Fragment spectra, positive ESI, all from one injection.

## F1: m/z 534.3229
86.0992=56
98.9865=5
104.1097=26
125.0022=40
184.0762=100 (C12H10NO+)
185.0808=8
534.3202=10 (precursor)
Annotation: Probably PC 18:2, C26H48NO8P, as [M+H]+. Estimated probability 0.71. tR 186 s.

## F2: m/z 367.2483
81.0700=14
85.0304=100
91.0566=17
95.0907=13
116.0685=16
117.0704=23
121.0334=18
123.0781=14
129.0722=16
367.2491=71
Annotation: The ion is C21H35O5+. This scan alone may not settle the call. Some main peaks are unassigned, so the spectrum may be mixed. tR 186 s.

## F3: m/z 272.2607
119.0634=4
121.0336=5
126.0456=5
147.0777=5
166.0004=4
179.0587=4
201.2344=5
226.2545=100 (C15H32N+)
227.2543=8
239.0552=18
Annotation: Best ion formula, uncertain: C16H34NO2+. This scan alone may not settle the call. Estimated probability 0.84. tR 190 s.

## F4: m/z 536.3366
81.0717=5
86.0985=62
98.9857=7 (H4O4P+)
104.1096=35
125.0019=50
184.0762=100 (C12H10NO+)
185.0761=5
536.3371=23 (precursor)
Annotation: Likely formula C26H50NO8P ([M+H]+, ion C26H51NO8P+). Estimated probability 0.99. tR 190 s.

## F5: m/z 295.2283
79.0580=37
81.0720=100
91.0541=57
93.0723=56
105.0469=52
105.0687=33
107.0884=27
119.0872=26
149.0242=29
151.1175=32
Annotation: Best ion formula, uncertain: C18H31O3+. Some main peaks are unassigned, so the spectrum may be mixed. tR 190 s.

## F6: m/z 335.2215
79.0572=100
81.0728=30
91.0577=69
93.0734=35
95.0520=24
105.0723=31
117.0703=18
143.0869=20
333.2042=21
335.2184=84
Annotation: The ion is C20H31O4+. Some main peaks are unassigned, so the spectrum may be mixed. tR 191 s.

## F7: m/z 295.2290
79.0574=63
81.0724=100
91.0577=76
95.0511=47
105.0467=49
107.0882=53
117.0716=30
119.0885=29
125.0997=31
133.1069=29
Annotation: The ion is C18H31O3+. This scan alone may not settle the call. Some main peaks are unassigned, so the spectrum may be mixed. tR 192 s.

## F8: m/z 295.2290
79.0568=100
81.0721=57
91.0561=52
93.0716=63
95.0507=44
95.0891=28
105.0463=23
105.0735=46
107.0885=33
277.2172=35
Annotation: Best ion formula, uncertain: C18H31O3+. Some main peaks are unassigned, so the spectrum may be mixed. tR 193 s.

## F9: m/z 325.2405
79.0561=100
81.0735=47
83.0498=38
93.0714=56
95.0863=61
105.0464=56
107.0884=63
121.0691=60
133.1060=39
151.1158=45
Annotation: The ion is C19H33O4+. This scan alone may not settle the call. Some main peaks are unassigned, so the spectrum may be mixed. tR 195 s.

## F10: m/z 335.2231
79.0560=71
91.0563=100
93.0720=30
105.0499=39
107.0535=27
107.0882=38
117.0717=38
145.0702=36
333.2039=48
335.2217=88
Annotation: The ion is C20H31O4+. Some main peaks are unassigned, so the spectrum may be mixed. tR 195 s.

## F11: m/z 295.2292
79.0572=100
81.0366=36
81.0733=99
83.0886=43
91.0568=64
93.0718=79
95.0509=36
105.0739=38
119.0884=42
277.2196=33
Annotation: The ion is C18H31O3+. This scan alone may not settle the call. Some main peaks are unassigned, so the spectrum may be mixed. tR 195 s.

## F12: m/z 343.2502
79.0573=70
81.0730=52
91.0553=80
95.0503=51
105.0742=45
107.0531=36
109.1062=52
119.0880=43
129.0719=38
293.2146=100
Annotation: Best ion formula, uncertain: C19H35O5+. Another ion of the same compound would help confirm this. Some main peaks are unassigned, so the spectrum may be mixed. tR 195 s.

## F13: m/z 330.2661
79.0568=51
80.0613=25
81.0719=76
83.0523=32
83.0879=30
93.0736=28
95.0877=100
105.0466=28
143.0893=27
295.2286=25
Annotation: The ion is C18H36NO4+. This scan alone may not settle the call. Some main peaks are unassigned, so the spectrum may be mixed. tR 197 s.

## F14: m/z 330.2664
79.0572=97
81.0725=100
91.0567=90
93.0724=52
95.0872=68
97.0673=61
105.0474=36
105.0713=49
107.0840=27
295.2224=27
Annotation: The ion is C18H36NO4+. This scan alone may not settle the call. Some main peaks are unassigned, so the spectrum may be mixed. tR 198 s.

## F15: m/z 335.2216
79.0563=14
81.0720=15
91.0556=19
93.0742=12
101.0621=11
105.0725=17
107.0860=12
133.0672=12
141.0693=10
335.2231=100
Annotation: The ion is C20H31O4+. tR 200 s.

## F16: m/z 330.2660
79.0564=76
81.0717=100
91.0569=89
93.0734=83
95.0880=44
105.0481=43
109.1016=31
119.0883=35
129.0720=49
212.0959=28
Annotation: Best ion formula, uncertain: C18H36NO4+. Some main peaks are unassigned, so the spectrum may be mixed. tR 200 s.

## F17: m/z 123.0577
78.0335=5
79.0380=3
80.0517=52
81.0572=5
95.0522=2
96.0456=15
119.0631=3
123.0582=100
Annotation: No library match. No confident formula. Neutral losses: HNCO to 80.0517. tR 203 s.

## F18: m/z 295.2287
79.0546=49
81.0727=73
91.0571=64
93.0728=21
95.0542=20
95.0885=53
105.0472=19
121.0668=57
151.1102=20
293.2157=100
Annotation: Best ion formula, uncertain: C18H31O3+. Some main peaks are unassigned, so the spectrum may be mixed. tR 203 s.

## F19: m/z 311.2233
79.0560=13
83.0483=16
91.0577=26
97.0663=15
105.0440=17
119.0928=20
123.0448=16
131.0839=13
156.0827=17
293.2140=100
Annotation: Best ion formula, uncertain: C18H31O4+. Some main peaks are unassigned, so the spectrum may be mixed. tR 203 s.

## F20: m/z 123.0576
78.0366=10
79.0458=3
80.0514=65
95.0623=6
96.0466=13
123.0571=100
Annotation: Best ion formula, uncertain: C4H12O2P+. May be an in-source fragment. tR 204 s.

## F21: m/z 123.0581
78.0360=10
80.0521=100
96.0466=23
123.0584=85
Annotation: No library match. No confident formula. Neutral losses: HCN to 96.0466, HNCO to 80.0521. tR 206 s.

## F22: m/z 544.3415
79.0570=5
86.0993=60
98.9864=8
104.1094=34
125.0023=50
184.0760=100 (C12H10NO+)
185.0783=5
483.2511=6
544.3409=20 (precursor)
Annotation: A weak lead: LPC 20:4, C28H50NO7P, [M+H]+. This scan alone may not settle the call. Estimated probability 0.56. tR 206 s.

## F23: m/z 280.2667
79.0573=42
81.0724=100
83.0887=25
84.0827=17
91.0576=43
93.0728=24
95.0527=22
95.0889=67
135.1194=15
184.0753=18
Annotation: The ion is C18H34NO+. This scan alone may not settle the call. Some main peaks are unassigned, so the spectrum may be mixed. tR 206 s.

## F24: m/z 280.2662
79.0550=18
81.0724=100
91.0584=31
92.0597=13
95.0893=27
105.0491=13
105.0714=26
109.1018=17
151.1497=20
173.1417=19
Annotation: The ion is C18H34NO+. This scan alone may not settle the call. Some main peaks are unassigned, so the spectrum may be mixed. tR 207 s.

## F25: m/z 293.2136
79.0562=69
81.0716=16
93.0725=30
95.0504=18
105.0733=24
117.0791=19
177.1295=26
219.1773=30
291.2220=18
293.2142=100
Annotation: Best ion formula, uncertain: C18H29O3+. Some main peaks are unassigned, so the spectrum may be mixed. tR 207 s.

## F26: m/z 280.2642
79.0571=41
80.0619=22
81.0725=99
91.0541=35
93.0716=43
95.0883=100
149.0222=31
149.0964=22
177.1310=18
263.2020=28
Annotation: The ion is C18H34NO+. Some main peaks are unassigned, so the spectrum may be mixed. tR 211 s.

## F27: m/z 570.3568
86.0991=62
87.1025=4
98.9884=10
104.1099=28
125.0025=43
184.0765=100 (C12H10NO+)
570.3517=13 (precursor)
Annotation: The ion is C30H53NO7P+. Class: Glycerophospholipids. Estimated probability 1.00. tR 213 s.

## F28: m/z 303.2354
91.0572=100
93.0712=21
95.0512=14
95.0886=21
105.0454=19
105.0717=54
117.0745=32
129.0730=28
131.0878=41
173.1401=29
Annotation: Best ion formula, uncertain: C20H31O2+. This scan alone may not settle the call. Some main peaks are unassigned, so the spectrum may be mixed. tR 214 s.

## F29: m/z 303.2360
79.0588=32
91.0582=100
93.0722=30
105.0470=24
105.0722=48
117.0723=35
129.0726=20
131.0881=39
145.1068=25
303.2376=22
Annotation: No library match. Tentative formulas, best first: C17H35O2S+ (score 0.46, explains 63%). tR 215 s.

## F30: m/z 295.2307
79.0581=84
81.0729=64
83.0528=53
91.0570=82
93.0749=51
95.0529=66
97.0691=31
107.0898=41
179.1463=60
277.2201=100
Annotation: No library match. No confident formula. Neutral losses: H2O to 277.2201. tR 215 s.

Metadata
Source: Mus musculus
MS platform: maXis
Study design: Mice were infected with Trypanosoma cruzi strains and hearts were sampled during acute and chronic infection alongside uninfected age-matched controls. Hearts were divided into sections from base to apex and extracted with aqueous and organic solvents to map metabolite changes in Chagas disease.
Material: heart tissue
Health: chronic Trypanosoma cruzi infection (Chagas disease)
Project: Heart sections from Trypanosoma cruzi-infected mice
